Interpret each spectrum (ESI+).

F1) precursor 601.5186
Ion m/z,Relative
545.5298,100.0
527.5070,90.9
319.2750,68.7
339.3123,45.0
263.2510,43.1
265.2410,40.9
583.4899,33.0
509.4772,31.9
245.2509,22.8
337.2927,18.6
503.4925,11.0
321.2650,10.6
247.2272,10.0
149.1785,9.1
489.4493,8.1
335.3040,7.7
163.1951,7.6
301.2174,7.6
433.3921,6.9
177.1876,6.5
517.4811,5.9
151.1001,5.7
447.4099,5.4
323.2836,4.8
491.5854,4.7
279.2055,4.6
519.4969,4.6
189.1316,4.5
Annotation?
Ion formula probably C39H69O4+. tR 1353 s.

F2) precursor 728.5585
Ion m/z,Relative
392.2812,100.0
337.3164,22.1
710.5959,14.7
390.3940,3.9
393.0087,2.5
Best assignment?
Composition C41H79NO7P+; not identified further. This scan alone may not settle the call. Confidence 0.95. tR 1330 s.
Peaks:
- 392.2812 C23H38NO4+

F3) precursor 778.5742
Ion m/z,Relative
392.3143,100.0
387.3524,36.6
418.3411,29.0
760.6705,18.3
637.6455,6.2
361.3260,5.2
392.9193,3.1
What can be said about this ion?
Composition C45H81NO7P+; not identified further. This scan alone may not settle the call. tR 1322 s.

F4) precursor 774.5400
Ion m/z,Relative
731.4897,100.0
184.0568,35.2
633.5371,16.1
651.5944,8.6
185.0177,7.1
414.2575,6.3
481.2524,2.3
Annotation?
Likely the lipid PE O-38:5 (C43H78NO7P, [M+Na]+). This scan alone may not settle the call. Confidence 0.75. tR 1320 s.
Peaks:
- 731.4897 C40H71NNaO7P+•

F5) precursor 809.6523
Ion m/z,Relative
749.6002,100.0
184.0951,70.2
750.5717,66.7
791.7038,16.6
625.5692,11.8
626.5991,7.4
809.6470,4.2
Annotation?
Ion formula probably C47H90N2O6P+. This scan alone may not settle the call. tR 1278 s.

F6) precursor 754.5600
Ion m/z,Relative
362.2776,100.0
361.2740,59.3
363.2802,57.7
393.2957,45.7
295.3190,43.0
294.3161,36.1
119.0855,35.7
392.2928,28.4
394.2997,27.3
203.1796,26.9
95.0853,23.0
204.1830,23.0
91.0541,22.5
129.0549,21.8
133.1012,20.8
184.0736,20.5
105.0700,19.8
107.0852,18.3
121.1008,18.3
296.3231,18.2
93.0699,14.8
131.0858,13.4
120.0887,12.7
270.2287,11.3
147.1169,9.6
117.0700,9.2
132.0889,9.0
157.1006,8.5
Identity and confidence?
Fragments with one fitting formula: 157.1006 C12H13+, 147.1169 C11H15+, 133.1012 C10H13+, 131.0858 C10H11+, 129.0549 C6H9O3+, 121.1008 C9H13+, 119.0855 C9H11+, 117.0700 C9H9+, 107.0852 C8H11+, 105.0700 C8H9+, 95.0853 C7H11+, 93.0699 C7H9+, 91.0541 C7H7+. Formula: undetermined. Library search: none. tR 1317 s.

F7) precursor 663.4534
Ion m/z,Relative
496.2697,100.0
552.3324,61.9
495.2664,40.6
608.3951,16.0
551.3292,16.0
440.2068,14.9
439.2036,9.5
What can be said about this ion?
Composition C42H64O4P+; not identified further. This scan alone may not settle the call. tR 1274 s.

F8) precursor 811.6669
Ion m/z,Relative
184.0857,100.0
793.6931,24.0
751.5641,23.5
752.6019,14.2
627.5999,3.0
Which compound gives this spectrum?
Likely the lipid SM 42:3;O2 (C47H91N2O6P, [M+H]+). This scan alone may not settle the call. Confidence 0.84. tR 1333 s.

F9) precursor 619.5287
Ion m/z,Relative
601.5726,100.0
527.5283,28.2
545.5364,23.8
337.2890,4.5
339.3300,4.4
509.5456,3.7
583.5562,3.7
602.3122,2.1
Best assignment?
Reads as inorganic or metal-containing ion. Confidence 0.80. tR 1356 s.

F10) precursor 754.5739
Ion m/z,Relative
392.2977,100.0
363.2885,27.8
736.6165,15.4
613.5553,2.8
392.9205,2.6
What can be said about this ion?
Composition C43H81NO7P+; not identified further. tR 1351 s.

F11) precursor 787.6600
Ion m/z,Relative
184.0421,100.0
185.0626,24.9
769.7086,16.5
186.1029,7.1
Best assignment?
Ion formula probably C45H90N2O6P+. What was isolated is the M+2 isotope of that ion. tR 1337 s.

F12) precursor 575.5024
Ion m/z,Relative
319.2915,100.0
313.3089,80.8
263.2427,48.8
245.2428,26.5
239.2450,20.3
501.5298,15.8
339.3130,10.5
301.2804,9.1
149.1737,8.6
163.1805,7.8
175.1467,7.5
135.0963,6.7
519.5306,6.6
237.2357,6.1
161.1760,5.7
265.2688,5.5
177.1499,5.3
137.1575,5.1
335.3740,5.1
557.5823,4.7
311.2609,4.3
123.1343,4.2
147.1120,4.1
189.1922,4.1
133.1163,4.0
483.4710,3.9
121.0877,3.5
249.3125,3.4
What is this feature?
Ion formula probably C37H67O4+. tR 1347 s.

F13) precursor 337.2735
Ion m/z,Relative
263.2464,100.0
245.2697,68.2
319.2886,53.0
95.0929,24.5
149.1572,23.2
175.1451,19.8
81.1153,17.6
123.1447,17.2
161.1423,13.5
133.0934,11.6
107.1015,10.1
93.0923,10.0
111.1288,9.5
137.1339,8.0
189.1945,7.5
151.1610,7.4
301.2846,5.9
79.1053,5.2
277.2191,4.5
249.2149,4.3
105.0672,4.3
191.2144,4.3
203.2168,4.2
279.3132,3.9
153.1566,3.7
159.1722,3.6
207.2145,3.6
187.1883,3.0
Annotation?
Ion formula probably C21H37O3+. This scan alone may not settle the call. tR 1356 s.

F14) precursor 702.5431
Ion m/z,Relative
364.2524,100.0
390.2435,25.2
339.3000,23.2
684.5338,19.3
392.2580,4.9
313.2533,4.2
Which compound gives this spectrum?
C39H77NO7P+; most likely C39H76NO7P as [M+H]+. No structure assigned. This scan alone may not settle the call. Confidence 0.78. tR 1311 s.
Peaks:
- 684.5338 C39H75NO6P+ (H2O lost)
- 392.2580 C19H39NO5P+
- 313.2533 C22H33O+

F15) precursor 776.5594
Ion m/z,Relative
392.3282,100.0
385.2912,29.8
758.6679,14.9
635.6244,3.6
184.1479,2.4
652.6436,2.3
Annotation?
C45H79NO7P+; most likely C45H78NO7P as [M+H]+. No structure assigned. This scan alone may not settle the call. Confidence 0.72. tR 1303 s.
Peaks:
- 392.3282 C21H47NO3P+

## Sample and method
Acquired on: LTQ Velos ETD
This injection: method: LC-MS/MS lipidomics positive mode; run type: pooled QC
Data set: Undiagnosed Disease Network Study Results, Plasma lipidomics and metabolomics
